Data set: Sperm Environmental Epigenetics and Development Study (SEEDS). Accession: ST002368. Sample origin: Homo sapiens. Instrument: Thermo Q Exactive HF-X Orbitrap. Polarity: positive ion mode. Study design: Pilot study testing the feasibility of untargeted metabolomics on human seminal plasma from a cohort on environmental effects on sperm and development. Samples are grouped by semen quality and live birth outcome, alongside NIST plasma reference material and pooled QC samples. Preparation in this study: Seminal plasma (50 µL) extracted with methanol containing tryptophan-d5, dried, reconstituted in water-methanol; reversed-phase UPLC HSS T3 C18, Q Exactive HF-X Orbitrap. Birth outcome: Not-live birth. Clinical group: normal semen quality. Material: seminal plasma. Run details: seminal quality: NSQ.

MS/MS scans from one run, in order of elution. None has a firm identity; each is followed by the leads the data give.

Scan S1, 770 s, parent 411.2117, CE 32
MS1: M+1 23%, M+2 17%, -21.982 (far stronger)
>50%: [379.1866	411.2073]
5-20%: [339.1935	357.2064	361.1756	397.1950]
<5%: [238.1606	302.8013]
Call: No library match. No formula scored well. Mass differences fit CH4O to 379.1866.

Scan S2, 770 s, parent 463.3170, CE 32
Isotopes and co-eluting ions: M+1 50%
>50%: [463.3188 [precursor]]
20-50%: [365.2451]
5-20%: [71.0856 [C5H11+]	84.0806 [C5H10N+]	302.2148	304.2282 [C19H30NO2+]	347.2328 [C20H31N2O3+]	445.3076 [C26H41N2O4+ (loss of H2O)]]
<5%: [80.9482	234.8930	236.1653 [C14H22NO2+]	238.1830	400.2864]
Call: Best ion formula, uncertain: C26H43N2O5+. (p = 0.56)

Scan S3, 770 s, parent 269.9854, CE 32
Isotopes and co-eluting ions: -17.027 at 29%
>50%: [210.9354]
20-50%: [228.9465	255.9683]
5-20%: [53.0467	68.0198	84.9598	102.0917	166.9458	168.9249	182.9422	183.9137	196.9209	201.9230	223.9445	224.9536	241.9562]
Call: Reads as inorganic or metal-containing ion. (p = 0.80)

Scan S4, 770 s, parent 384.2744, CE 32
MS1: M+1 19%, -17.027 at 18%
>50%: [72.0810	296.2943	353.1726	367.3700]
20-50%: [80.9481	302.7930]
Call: Best ion formula, uncertain: C21H38NO5+.

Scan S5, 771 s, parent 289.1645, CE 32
>50%: [83.0856 [C6H11+]]
20-50%: [55.0546 [C4H7+]	88.0757	101.0961 [C6H13O+]	106.0865]
5-20%: [57.0704 [C4H9+]	70.0653	71.0858 [C5H11+]	89.0796	107.0899	207.0865 [C8H15O6+ (loss of C6H10)]	271.2833]
<5%: [84.9599	85.1011	102.0914	145.0867]
Call: Best ion formula, uncertain: C14H25O6+. (p = 0.61) The spectrum may be mixed.
Possible structures (probability): 1,3,10,12-tetraoxacyclooctadecane-2,11-dione, O=C1OCCCCCCOC(=O)OCCCCCCO1 as [M+H]+: 0.33 | 4-methyl-4-propan-2-yl-1,3-dioxolan-2-one, CC(C)C1(C)COC(=O)O1 as [2M+H]+: 0.04 | not listed: 0.63

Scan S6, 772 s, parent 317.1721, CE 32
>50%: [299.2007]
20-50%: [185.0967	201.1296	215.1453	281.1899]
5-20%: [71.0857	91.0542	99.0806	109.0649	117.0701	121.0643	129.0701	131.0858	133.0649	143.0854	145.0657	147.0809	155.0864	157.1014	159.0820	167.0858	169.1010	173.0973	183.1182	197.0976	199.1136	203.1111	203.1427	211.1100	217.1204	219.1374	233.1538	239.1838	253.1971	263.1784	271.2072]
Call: Composition C17H26NaO4+; not identified further. This ion alone may not settle the call. Some main peaks are unassigned, so the spectrum may be mixed. The spectrum may be mixed.

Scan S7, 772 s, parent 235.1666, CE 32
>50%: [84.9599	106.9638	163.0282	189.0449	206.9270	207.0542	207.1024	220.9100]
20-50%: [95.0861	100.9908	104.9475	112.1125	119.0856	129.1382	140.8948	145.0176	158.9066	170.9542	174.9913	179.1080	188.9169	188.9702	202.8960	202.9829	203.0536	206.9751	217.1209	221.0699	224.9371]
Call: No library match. No formula scored well. By mass alone: 129.1382 C7H17N2+, 112.1125 C7H14N+, 95.0861 C7H11+. The spectrum may be mixed.

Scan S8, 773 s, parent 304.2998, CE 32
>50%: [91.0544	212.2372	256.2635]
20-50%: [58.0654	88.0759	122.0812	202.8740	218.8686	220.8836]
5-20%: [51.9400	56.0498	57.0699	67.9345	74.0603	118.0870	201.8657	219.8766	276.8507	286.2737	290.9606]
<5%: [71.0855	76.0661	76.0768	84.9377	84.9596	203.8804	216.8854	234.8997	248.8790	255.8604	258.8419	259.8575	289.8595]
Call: Best ion formula, uncertain: C21H38N+. The spectrum may be mixed.

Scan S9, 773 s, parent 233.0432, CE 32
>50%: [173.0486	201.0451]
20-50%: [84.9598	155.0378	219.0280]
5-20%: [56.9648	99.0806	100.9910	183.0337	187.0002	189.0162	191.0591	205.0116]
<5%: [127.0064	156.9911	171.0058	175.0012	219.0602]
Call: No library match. No formula scored well. The spectrum may be mixed.

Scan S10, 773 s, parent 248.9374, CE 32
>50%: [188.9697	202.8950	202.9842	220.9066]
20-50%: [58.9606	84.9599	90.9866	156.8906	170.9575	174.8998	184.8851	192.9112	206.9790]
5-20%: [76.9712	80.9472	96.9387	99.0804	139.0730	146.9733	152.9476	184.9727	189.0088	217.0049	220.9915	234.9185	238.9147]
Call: Reads as inorganic or metal-containing ion. (p = 0.80) The spectrum may be mixed.

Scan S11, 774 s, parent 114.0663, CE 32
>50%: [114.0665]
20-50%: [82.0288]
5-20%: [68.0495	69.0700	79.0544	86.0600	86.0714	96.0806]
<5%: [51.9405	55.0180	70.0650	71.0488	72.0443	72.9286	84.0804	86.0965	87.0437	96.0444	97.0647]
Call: Composition C4H8N3O+; not identified further. The spectrum may be mixed.

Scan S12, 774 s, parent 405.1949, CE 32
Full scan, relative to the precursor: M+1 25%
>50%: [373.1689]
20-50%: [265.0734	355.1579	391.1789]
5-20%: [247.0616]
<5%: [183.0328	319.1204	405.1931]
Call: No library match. Formula candidates: C19H33O7S+ (80% of fragment height). Mass differences fit CH4O to 373.1689.

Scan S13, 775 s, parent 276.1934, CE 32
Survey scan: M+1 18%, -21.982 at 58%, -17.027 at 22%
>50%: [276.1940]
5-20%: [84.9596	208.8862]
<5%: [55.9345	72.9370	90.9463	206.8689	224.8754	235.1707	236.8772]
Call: Reads as inorganic or metal-containing ion. (p = 0.80)

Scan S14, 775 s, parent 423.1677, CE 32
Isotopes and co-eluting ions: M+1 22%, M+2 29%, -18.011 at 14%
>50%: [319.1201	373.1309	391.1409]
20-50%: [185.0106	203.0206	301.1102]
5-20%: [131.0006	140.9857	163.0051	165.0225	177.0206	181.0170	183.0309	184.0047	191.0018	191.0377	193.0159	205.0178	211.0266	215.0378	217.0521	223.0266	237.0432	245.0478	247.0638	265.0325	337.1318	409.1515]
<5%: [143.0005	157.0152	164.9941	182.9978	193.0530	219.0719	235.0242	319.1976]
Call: Reads as metal adduct ion. (p = 0.56)

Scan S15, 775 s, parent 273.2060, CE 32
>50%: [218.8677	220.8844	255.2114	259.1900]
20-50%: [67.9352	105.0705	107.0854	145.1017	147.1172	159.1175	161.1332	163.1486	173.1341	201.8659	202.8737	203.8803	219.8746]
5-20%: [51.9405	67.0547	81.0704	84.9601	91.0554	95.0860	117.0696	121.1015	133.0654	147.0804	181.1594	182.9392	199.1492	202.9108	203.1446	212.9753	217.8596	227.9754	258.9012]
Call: C15H29O4+; most likely C15H28O4 as [M+H]+. No structure assigned. The spectrum may be mixed.

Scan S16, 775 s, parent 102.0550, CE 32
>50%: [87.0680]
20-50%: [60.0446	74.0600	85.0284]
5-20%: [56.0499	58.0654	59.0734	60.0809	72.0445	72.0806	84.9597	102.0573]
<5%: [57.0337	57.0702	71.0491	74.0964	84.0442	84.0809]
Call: C4H8NO2+; most likely C4H7NO2 as [M+H]+. No structure assigned. The spectrum may be mixed.
